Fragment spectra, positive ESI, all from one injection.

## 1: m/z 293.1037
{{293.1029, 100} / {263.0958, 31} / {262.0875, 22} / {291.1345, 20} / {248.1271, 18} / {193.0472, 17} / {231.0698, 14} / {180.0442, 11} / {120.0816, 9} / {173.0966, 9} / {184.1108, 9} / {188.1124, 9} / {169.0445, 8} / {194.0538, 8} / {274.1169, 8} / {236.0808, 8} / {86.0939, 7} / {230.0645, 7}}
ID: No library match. Formula: undetermined. Observed at 118 s.

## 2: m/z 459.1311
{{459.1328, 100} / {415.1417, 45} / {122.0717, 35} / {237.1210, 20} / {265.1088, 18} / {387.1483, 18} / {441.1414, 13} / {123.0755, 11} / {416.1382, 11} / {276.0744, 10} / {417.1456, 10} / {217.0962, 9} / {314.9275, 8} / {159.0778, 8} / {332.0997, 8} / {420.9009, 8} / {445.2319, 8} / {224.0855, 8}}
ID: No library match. Formula: undetermined. Precursor loses CO2 to 415.1417. Observed at 143 s.

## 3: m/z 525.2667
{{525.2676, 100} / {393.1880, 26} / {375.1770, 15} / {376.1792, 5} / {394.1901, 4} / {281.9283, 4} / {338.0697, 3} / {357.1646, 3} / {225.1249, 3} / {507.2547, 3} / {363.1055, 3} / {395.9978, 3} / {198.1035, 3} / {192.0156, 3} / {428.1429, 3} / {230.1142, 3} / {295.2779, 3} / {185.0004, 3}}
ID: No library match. Formula: undetermined. Precursor loses H2O to 507.2547. Observed at 152 s.

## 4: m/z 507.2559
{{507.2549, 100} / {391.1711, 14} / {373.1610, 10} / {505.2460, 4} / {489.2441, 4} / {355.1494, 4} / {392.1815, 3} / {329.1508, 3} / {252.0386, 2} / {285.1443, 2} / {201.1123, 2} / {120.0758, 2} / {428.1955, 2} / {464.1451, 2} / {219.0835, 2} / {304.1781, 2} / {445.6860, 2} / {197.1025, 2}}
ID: Best ion formula, uncertain: C25H40NaO9+. (p = 0.83). Observed at 198 s.

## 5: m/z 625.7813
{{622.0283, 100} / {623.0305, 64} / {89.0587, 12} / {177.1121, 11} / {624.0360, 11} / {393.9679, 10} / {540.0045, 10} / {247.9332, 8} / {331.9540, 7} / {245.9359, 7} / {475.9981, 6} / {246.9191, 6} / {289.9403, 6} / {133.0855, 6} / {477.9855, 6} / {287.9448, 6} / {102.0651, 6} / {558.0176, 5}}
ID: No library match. Formula: undetermined. By mass alone: 102.0651 C3H8N3O+, 89.0587 C4H9O2+. Observed at 258 s.

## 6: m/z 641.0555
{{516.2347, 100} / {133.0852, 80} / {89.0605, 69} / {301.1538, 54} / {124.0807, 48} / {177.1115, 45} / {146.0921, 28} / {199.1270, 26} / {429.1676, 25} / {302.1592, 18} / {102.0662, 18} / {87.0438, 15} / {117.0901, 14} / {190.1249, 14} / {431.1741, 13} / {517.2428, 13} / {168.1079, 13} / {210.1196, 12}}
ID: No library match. Formula: undetermined. By mass alone: 89.0605 C4H9O2+, 87.0438 C4H7O2+. Possible markers: 89.0605 (polyethylene glycol unit). Observed at 266 s.

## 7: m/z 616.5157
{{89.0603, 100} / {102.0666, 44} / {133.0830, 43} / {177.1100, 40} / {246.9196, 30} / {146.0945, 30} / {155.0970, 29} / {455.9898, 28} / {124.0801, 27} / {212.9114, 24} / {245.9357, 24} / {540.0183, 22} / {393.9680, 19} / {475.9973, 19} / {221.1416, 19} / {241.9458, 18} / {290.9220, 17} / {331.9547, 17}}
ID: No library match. Formula: undetermined. By mass alone: 89.0603 C4H9O2+. Possible markers: 89.0603 (polyethylene glycol unit). Observed at 270 s.

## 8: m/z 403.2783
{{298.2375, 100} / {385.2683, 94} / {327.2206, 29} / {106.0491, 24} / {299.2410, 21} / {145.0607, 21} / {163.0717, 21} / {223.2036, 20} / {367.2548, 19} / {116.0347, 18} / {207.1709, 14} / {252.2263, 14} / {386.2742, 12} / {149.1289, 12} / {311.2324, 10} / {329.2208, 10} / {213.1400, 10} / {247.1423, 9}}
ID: C20H39N2O6+; most likely C20H38N2O6 as [M+H]+. No structure assigned. Class: Carboxylic acids and derivatives. A better scan would help confirm this. (p = 0.92). Observed at 320 s.
Chance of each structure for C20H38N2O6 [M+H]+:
CCCCCCCCCCCCC(O)CC(=O)NCC(=O)NC(CO)C(=O)O (in silico) (0.08)
CC(C)CCCCCCCCCC(O)CC(=O)NCC(=O)NC(CO)C(=O)O (in silico) (0.04)
not listed (0.88)

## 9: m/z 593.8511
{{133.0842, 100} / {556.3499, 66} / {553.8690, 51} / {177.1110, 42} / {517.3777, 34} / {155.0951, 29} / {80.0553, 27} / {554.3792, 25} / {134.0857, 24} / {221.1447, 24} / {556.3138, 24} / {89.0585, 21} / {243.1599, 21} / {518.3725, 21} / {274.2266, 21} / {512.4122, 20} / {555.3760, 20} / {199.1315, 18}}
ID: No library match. Formula: undetermined. By mass alone: 89.0585 C4H9O2+. Possible markers: 89.0585 (polyethylene glycol unit). Observed at 342 s.

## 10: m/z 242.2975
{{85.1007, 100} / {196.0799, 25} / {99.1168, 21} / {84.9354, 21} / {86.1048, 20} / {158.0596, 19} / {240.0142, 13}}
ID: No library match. Formula: undetermined. Observed at 472 s.

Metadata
Species: Homo sapiens
MS platform: maXis
Preparation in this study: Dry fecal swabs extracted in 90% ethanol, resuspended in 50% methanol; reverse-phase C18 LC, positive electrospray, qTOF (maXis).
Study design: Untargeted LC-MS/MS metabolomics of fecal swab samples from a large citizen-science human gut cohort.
Material: feces
Extract: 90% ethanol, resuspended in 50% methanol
Clinical group: unhealthy (not otherwise specified)
Project: AmericanGut3K dataset
